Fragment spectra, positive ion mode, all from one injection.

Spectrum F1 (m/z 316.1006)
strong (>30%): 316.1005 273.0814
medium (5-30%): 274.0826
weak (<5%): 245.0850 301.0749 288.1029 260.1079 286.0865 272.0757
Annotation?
Candidate ion formulas, none certain: C17H15FNO4+ 0.33; C20H14NO3+ 0.25. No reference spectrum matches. Eluted at 4.1 min.

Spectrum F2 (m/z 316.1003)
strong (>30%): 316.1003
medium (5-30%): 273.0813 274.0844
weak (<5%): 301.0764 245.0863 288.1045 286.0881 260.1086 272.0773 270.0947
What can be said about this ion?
Candidate ion formulas, none certain: C17H15FNO4+ 0.68; C20H14NO3+ 0.31. The first would be C17H14FNO4 as [M+H]+. Under C17H15FNO4+: fragment formulas: 288.1045 C16H15FNO3+, 286.0881 C16H13FNO3+, 260.1086 C15H15FNO2+. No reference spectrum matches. Eluted at 4.1 min.

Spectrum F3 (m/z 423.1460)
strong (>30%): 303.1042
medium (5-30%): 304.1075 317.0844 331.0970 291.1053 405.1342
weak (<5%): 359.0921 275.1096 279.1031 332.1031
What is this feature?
Ion C24H23O7+, likely [M+H]+ of C24H22O7; structure open. (p = 0.83). Eluted at 4.1 min.
Peak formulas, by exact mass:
303.1042 C20H15O3+
317.0844 C20H13O4+
331.0970 C21H15O4+ loss of C3H8O3
359.0921 C22H15O5+ loss of C2H8O2
405.1342 C24H21O6+ loss of H2O

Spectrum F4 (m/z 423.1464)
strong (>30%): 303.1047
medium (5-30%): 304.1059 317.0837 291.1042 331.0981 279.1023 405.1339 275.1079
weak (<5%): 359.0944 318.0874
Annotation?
Ion C24H23O7+, likely [M+H]+ of C24H22O7; structure open. (p = 0.83). Eluted at 4.2 min.
Peak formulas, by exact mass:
275.1079 C19H15O2+
279.1023 C18H15O3+
291.1042 C19H15O3+
303.1047 C20H15O3+
317.0837 C20H13O4+
331.0981 C21H15O4+ loss of C3H8O3
359.0944 C22H15O5+ loss of C2H8O2
405.1339 C24H21O6+ loss of H2O

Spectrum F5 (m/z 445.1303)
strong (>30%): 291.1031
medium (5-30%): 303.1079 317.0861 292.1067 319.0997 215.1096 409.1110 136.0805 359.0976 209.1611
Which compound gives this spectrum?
Ion formula probably C24H22NaO7+. This ion alone may not settle the call. Eluted at 4.3 min.

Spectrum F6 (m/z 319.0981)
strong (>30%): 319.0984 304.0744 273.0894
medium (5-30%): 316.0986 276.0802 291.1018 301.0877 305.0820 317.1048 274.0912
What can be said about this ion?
Ion C20H15O4+, likely [M+H]+ of C20H14O4; structure open. (p = 0.79). Eluted at 4.3 min.
Peak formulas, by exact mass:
273.0894 C19H13O2+ loss of CH2O2
291.1018 C19H15O3+ loss of CO
301.0877 C20H13O3+ loss of H2O
305.0820 C19H13O4+ loss of CH2
319.0984 precursor

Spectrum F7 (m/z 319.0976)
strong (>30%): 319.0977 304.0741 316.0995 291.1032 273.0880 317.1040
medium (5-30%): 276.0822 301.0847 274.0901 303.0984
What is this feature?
Ion formula probably C20H15O4+. A better scan would help confirm this. (p = 0.76). Eluted at 4.3 min.
Peak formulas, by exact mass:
273.0880 C19H13O2+ loss of CH2O2
291.1032 C19H15O3+ loss of CO
301.0847 C20H13O3+ loss of H2O
319.0977 precursor

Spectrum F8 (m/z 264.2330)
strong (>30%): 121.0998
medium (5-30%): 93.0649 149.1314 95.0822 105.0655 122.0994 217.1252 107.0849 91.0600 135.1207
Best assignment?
Ion formula probably C17H30NO+. (p = 0.75). Eluted at 4.4 min.
Peak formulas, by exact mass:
107.0849 C8H11+
121.0998 C9H13+
149.1314 C11H17+

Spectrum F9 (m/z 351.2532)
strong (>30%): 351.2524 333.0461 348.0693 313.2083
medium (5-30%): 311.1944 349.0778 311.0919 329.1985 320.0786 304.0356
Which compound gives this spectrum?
Ion formula C19H36NaO4+; adduct and structure open. This ion alone may not settle the call. Much of the strong signal is not assigned to this ion. Eluted at 4.9 min.

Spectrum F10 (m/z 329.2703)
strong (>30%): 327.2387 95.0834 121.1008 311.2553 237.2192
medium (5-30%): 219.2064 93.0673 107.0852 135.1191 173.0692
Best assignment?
Ion formula C19H37O4+; adduct and structure open. Much of the strong signal is not assigned to this ion. Eluted at 4.9 min.

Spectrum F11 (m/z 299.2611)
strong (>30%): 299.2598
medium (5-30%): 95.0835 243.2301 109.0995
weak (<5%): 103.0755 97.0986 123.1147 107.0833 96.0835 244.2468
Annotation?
Ion formula C18H35O3+; adduct and structure open. A better scan would help confirm this. Eluted at 4.9 min.

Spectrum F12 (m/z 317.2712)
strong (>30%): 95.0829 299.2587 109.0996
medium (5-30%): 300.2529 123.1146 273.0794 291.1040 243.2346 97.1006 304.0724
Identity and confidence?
Ion formula C18H37O4+; adduct and structure open. Eluted at 4.9 min.

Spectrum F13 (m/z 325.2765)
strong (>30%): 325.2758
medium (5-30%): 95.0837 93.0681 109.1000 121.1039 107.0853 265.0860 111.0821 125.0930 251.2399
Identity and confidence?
Ion formula probably C20H37O3+. A better scan would help confirm this. (p = 0.74). Eluted at 5.0 min.
Peak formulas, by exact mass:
93.0681 C7H9+
95.0837 C7H11+
107.0853 C8H11+
109.1000 C8H13+
111.0821 C7H11O+
251.2399 C17H31O+ loss of C3H6O2
325.2758 precursor

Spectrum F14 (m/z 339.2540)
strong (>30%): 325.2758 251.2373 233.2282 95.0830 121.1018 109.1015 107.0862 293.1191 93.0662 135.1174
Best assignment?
Ion formula probably C18H36NaO4+. This ion alone may not settle the call. (p = 0.81). Eluted at 5.1 min.
Peak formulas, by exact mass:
107.0862 C8H11+
109.1015 C8H13+
121.1018 C9H13+
135.1174 C10H15+
233.2282 C17H29+

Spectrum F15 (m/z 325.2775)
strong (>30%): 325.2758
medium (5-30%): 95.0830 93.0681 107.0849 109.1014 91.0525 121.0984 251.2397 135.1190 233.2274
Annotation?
Ion formula C20H37O3+; adduct and structure open. A better scan would help confirm this. Eluted at 5.1 min.

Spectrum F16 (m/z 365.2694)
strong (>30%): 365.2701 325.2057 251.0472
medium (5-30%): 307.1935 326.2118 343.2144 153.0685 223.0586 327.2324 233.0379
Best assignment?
Ion formula probably C20H38NaO4+. This ion alone may not settle the call. Much of the strong signal is not assigned to this ion. Eluted at 5.1 min.

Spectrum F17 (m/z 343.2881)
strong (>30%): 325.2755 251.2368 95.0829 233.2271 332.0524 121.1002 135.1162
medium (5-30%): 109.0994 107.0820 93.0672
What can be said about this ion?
Ion C20H39O4+, likely [M+H]+ of C20H38O4; structure open. (p = 0.85). Eluted at 5.1 min.
Peak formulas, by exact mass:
109.0994 C8H13+
121.1002 C9H13+
135.1162 C10H15+
233.2271 C17H29+
251.2368 C17H31O+ loss of C3H8O3
325.2755 C20H37O3+ loss of H2O

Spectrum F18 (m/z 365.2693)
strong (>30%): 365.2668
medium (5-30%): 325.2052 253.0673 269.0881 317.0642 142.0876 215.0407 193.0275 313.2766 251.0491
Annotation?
Ion formula probably C20H38NaO4+. This ion alone may not settle the call. Eluted at 5.1 min.

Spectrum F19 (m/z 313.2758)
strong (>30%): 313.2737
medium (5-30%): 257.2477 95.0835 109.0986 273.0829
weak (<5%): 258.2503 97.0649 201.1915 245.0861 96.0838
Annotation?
Ion formula C19H37O3+; adduct and structure open. Eluted at 5.1 min.

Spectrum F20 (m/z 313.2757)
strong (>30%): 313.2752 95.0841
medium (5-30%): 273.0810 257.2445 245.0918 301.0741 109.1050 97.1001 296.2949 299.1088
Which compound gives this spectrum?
Ion formula probably C19H37O3+. Eluted at 5.2 min.

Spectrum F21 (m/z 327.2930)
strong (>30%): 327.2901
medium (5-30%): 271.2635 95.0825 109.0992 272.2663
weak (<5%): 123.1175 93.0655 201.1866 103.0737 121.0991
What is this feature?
Ion formula probably C20H39O3+. This ion alone may not settle the call. (p = 0.53). Eluted at 5.4 min.
Peak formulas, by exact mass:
103.0737 C5H11O2+
109.0992 C8H13+
123.1175 C9H15+
201.1866 C12H25O2+
271.2635 C17H35O2+ loss of C3H4O
327.2901 precursor

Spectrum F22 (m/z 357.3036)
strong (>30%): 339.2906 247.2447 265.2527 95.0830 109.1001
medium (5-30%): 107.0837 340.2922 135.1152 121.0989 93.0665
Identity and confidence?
Ion C21H41O4+, likely [M+H]+ of C21H40O4; structure open. (p = 0.88). Eluted at 5.4 min.
Peak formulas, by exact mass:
107.0837 C8H11+
109.1001 C8H13+
135.1152 C10H15+
247.2447 C18H31+
265.2527 C18H33O+ loss of C3H8O3
339.2906 C21H39O3+ loss of H2O

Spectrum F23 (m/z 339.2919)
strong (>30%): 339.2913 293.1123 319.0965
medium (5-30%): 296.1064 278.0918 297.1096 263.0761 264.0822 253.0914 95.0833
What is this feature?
Ion formula C21H39O3+; adduct and structure open. A better scan would help confirm this. Much of the strong signal is not assigned to this ion. Eluted at 5.4 min.

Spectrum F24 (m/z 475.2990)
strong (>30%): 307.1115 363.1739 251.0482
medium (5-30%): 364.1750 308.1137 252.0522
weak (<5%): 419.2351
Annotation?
Tentatively bis(2,4-ditert-butylphenyl) hydrogen phosphate, CC(C)(C)c1ccc(OP(=O)(O)Oc2ccc(C(C)(C)C)cc2C(C)(C)C)c(C(C)(C)C)c1 (C28H43O4P, [M+H]+). (p = 0.57). Eluted at 5.4 min.
Structure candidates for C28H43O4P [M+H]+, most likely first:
57% bis(2,4-ditert-butylphenyl) hydrogen phosphate, CC(C)(C)c1ccc(OP(=O)(O)Oc2ccc(C(C)(C)C)cc2C(C)(C)C)c(C(C)(C)C)c1
43% not listed
Peak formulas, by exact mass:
307.1115 C16H20O4P+
363.1739 C20H28O4P+
419.2351 C24H36O4P+ loss of C4H8

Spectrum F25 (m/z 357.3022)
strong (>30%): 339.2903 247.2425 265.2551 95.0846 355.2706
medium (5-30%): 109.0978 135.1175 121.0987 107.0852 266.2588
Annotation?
Ion formula C21H41O4+; adduct and structure open. (p = 1.00). Eluted at 5.4 min.
Peak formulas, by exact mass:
95.0846 C7H11+
107.0852 C8H11+
135.1175 C10H15+
247.2425 C18H31+
265.2551 C18H33O+ loss of C3H8O3
339.2903 C21H39O3+ loss of H2O

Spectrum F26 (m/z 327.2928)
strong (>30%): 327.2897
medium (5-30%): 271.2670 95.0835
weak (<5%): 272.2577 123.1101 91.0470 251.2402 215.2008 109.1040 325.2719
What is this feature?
Ion formula probably C20H39O3+. This ion alone may not settle the call. Eluted at 5.5 min.

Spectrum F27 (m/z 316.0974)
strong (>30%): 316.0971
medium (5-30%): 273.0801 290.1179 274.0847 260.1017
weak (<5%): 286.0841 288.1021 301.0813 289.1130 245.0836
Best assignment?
Precursor loses CO to 288.1021, CH2O to 286.0841. No confident formula. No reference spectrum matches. Eluted at 6.3 min.

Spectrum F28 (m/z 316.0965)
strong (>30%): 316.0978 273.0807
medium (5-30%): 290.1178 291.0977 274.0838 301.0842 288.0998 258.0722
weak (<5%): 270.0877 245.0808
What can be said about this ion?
Precursor loses CO to 288.0998, CH2O2 to 270.0877. Candidate ion formulas, none certain: C12H18N3O5S+ 0.22. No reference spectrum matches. Eluted at 6.3 min.

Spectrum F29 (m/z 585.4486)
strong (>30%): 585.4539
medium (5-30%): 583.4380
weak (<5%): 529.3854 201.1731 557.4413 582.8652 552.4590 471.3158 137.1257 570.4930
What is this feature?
Ion formula C35H62NaO5+; adduct and structure open. This ion alone may not settle the call. Eluted at 7.1 min.

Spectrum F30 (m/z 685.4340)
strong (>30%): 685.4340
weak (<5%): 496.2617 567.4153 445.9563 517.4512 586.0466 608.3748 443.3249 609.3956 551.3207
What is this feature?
Ion formula probably C42H63NaO4P+. This ion alone may not settle the call. Eluted at 7.2 min.

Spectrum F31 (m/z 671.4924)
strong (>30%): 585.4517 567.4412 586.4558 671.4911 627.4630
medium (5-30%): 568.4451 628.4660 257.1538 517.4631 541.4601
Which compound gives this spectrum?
Candidate ion formulas, none certain: C41H67O7+ 0.24. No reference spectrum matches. Eluted at 7.3 min.

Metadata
Organism: Streptomyces sp. QL37
Mass spectrometer: microTOF LC
Preparation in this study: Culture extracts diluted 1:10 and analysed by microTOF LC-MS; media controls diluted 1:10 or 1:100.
This injection: genotype: empty vector pSET152; medium: R5 medium
Title: Streptomyces species QL37 standards
Accession: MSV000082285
